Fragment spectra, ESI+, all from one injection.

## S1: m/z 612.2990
strong (>30%): 187.1070 [C8H15N2O3+] 357.1740 454.2286 [C20H32N5O7+]
medium (5-30%): 127.0875 155.0824 171.0768 [C7H11N2O3+] 188.1074 211.1075 [C10H15N2O3+] 244.1295 256.1287 257.1313 268.1305 [C13H14N7+] 358.1759 369.1833 408.1927 426.1999 [C23H28N3O5+] 455.2325 511.2592 612.3022 [C26H42N7O10+ precursor]
weak (<5%): 142.0505 244.1635 269.1322 325.1479 329.1415 351.1669 367.1620 383.1911 512.2570 [C24H38N3O9+]
Annotation: Tentative composition C26H42N7O10+. Observed at 157 s.

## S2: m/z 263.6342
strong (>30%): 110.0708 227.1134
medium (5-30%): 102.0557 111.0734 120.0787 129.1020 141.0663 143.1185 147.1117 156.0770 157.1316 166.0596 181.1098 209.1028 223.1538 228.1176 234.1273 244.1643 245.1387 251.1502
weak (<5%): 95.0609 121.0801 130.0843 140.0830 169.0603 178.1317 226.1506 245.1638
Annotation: No annotation. Observed at 161 s.

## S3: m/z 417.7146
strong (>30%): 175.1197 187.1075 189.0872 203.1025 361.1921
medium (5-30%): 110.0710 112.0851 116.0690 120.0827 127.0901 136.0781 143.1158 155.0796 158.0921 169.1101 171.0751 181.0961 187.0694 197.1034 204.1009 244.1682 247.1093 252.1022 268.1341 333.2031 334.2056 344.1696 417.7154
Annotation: Unknown. Observed at 162 s.

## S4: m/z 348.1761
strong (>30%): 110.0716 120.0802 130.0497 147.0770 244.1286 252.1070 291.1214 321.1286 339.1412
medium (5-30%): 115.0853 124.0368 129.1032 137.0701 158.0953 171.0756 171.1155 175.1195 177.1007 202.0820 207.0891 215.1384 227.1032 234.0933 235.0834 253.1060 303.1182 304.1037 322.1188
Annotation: Mass differences fit C2H7N to 303.1182. Low-mass fragments fit 171.0756 C7H11N2O3+, 158.0953 C11H12N+, 130.0497 C5H8NO3+, 120.0802 C8H10N+, 115.0853 C5H11N2O+. Commonly read as 120.0802 (phenylalanine immonium), though other structures fit. Observed at 163 s.

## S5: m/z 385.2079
strong (>30%): 110.0711 [C5H8N3+] 215.1384 [C10H19N2O3+]
medium (5-30%): 112.0879 127.0869 [C6H11N2O+] 143.0806 [C6H11N2O2+] 155.0820 [C7H11N2O2+] 157.1070 [C6H13N4O+] 169.1333 [C9H17N2O+] 171.0775 175.1171 183.1498 [C10H19N2O+] 211.1525 216.1421 226.1570 [C16H20N+] 231.1233 [C11H19O5+] 272.1590 [C12H22N3O4+] 274.1857 385.2112 [C17H29N4O6+ precursor]
weak (<5%): 115.0846 129.1006 156.0815 167.1176 [C9H15N2O+] 197.1280 [C10H17N2O2+] 235.1186 [C11H15N4O2+] 257.1604 [C11H21N4O3+] 268.1286 [C12H18N3O4+] 286.1415 330.1903 [C16H28NO6+ (loss of CHN3)]
Annotation: Tentative composition C17H29N4O6+. Observed at 166 s.

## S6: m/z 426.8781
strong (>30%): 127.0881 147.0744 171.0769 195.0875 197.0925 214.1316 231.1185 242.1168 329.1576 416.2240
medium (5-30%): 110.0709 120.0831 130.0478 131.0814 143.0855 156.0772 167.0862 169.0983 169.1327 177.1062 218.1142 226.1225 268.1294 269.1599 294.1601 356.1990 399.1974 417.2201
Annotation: Low-mass fragments fit 143.0855 C11H11+. Observed at 166 s.

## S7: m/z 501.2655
strong (>30%): 187.1075 [C8H15N2O3+] 188.1031 [C7H14N3O3+] 198.0870 [C8H12N3O3+] 216.0965 [C8H14N3O4+]
medium (5-30%): 127.0868 [C6H11N2O+] 129.0658 [C5H9N2O2+] 143.0807 [C6H11N2O2+] 144.0768 [C5H10N3O2+] 145.0934 153.0667 155.0830 170.0914 [C7H12N3O2+] 171.0741 [C5H9N5O2+•] 172.0708 [C6H10N3O3+] 173.0919 [C7H13N2O3+] 181.0591 185.0921 [C8H13N2O3+] 199.0894 203.1040 [C9H11N6+] 212.1037 238.1181 [C11H16N3O3+] 269.1579 [C11H25O7+] 279.1444 297.1534 315.1711 [C18H23N2O3+] 388.1845 [C20H26N3O5+] 501.2670 [C21H37N6O8+ precursor]
weak (<5%): 268.1291 [C12H18N3O4+]
Annotation: Tentative composition C21H37N6O8+. Observed at 167 s.

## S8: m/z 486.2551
strong (>30%): 245.1127 [C10H17N2O5+]
medium (5-30%): 131.1171 [C6H15N2O+] 143.0788 149.0615 155.0812 [C7H11N2O2+] 169.1369 171.0808 [C12H11O+] 208.1004 211.1412 225.0955 [C8H17O7+] 225.1220 [C11H17N2O3+] 225.1714 242.1107 242.1477 246.1147
weak (<5%): 114.0659 115.0868 [C5H11N2O+] 129.1012 [C6H13N2O+] 175.1215 [C11H15N2+] 177.0582 181.0934 [C4H13N4O4+] 183.1515 189.0880 204.0954 214.1250 214.1536 215.1240 226.1149 [C5H16N5O5+]
Annotation: Ion C21H36N5O8+, likely [M+H]+ of C21H35N5O8; structure open. This scan alone may not settle the call. Observed at 168 s.

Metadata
Organism: Cutibacterium acnes
Mass spectrometer: maXis
Material: culture supernatant XAD16 extract
Medium: BHI liquid medium
Setting: anaerobic culture
Method: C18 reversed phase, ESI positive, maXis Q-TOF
Strain: KPA171202
Treatment: monoculture
Data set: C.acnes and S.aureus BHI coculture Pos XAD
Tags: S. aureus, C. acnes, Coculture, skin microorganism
